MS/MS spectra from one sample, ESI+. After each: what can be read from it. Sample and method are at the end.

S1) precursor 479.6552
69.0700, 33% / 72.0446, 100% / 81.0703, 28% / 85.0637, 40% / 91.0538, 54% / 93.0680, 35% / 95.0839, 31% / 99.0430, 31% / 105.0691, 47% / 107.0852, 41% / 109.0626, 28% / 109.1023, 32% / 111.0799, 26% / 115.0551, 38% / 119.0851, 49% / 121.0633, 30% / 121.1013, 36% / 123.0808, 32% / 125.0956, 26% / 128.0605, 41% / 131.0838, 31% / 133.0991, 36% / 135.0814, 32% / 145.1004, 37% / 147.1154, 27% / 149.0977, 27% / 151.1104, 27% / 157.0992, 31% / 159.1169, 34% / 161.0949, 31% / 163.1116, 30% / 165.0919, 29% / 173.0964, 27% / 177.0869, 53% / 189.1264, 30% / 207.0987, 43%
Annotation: By mass alone: 163.1116 C11H15O+, 159.1169 C12H15+, 123.0808 C8H11O+, 121.1013 C9H13+, 107.0852 C8H11+, 81.0703 C6H9+, 72.0446 C3H6NO+, 69.0700 C5H9+. Observed at 7.9 min.

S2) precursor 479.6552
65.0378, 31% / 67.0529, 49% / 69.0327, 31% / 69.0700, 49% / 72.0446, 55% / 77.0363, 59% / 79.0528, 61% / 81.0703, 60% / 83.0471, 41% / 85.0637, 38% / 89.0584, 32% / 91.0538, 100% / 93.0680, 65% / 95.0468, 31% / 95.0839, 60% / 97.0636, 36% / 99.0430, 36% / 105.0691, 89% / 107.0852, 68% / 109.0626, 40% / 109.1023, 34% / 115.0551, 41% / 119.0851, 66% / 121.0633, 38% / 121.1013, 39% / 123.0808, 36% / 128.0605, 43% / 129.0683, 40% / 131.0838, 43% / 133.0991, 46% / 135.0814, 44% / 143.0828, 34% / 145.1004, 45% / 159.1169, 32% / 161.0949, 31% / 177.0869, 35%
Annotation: By mass alone: 159.1169 C12H15+, 123.0808 C8H11O+, 121.1013 C9H13+, 107.0852 C8H11+, 81.0703 C6H9+, 72.0446 C3H6NO+, 69.0700 C5H9+. Observed at 7.9 min.

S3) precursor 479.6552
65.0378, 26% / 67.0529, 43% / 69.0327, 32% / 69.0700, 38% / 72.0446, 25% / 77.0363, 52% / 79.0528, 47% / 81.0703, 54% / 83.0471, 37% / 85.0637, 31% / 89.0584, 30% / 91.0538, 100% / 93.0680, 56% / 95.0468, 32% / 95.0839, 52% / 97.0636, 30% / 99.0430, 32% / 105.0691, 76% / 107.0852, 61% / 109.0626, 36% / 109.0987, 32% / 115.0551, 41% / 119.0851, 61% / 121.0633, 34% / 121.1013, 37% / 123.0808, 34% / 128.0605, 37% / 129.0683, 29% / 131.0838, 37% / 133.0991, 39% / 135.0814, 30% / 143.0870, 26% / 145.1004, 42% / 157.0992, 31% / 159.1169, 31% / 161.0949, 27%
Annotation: By mass alone: 159.1169 C12H15+, 123.0808 C8H11O+, 121.1013 C9H13+, 107.0852 C8H11+, 81.0703 C6H9+, 72.0446 C3H6NO+, 69.0700 C5H9+. Observed at 7.9 min.

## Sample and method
Source given for the study: Water
Preparation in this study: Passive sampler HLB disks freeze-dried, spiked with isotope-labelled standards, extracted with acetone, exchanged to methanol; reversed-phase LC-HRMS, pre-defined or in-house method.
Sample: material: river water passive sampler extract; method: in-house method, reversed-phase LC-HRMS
Keywords: Network
MassIVE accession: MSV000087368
